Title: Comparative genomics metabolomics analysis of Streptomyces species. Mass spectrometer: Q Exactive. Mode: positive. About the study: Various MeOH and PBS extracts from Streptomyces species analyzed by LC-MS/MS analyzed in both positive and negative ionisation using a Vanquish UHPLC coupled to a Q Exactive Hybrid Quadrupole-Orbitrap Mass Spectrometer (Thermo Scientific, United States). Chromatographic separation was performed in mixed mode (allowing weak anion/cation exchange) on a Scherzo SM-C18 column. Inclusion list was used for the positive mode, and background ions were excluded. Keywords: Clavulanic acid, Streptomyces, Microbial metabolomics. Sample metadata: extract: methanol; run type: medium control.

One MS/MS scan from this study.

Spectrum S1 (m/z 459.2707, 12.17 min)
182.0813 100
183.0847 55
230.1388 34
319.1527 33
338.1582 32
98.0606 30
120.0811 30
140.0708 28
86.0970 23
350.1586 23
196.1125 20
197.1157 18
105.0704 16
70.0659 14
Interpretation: Fragments with one fitting formula: 140.0708 C7H10NO2+, 120.0811 C8H10N+, 105.0704 C8H9+, 98.0606 C5H8NO+, 86.0970 C5H12N+. Commonly read as 120.0811 (phenylalanine immonium), 86.0970 (leucine or isoleucine immonium), though other structures fit.
